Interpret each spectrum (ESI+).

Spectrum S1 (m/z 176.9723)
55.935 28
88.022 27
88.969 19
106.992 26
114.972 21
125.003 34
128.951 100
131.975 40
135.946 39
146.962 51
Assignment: Likely inorganic or metal-containing ion. (p = 0.80). Eluted at 0.7 min.

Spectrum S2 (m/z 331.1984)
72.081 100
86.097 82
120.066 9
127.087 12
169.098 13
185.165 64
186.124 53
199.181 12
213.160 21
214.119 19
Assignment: Tentatively Asn-Val-Val, CC(C)C(NC(=O)C(NC(=O)C(N)CC(N)=O)C(C)C)C(=O)O or a related isomer (C14H26N4O5, [M+H]+). Likely class: Polypeptides. (p = 0.52). Eluted at 0.8 min.
Candidates for C14H26N4O5 [M+H]+, with the chance of each: Asn-Val-Val, CC(C)C(NC(=O)C(NC(=O)C(N)CC(N)=O)C(C)C)C(=O)O (0.37) | other (0.63)

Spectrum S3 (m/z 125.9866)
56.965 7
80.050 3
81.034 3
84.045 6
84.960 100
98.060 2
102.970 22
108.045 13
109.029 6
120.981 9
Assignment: Probably not a sample metabolite as such: calcium adduct ion, CaC3H4NO2+. (p = 0.65). Eluted at 0.7 min.

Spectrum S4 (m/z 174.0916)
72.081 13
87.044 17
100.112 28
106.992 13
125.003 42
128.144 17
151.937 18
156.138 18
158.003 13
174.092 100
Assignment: Best ion formula, uncertain: C11H12NO+. A better scan would help confirm this. Much of the strong signal is not assigned to this ion. Eluted at 0.7 min.

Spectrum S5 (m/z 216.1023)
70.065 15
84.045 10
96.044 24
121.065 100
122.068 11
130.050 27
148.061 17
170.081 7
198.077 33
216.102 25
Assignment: Best ion formula, uncertain: C13H14NO2+. (p = 0.62). Eluted at 0.8 min.

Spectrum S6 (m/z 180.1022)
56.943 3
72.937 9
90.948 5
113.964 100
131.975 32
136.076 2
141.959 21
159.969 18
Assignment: Likely inorganic or metal-containing ion. (p = 0.80). Eluted at 0.7 min.

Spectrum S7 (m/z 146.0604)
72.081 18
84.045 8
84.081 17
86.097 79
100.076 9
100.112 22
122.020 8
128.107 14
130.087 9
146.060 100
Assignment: Ion formula C9H8NO+; adduct and structure open. May be an in-source fragment. Much of the strong signal is not assigned to this ion. Eluted at 0.8 min.

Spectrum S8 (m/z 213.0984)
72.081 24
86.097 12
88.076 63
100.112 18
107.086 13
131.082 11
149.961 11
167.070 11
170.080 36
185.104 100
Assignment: Neutral losses: CO to 185.104. Best ion formula, uncertain: C8H13N4O3+. (p = 0.54). Eluted at 0.7 min.

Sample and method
Species: Homo sapiens
MS platform: Q Exactive
Preparation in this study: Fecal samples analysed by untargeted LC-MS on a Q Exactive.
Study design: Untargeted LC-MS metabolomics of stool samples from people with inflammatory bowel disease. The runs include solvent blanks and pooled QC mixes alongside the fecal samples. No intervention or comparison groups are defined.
Clinical group: inflammatory bowel disease
Material: feces
Title: IBD Stool Samples Metabolomics
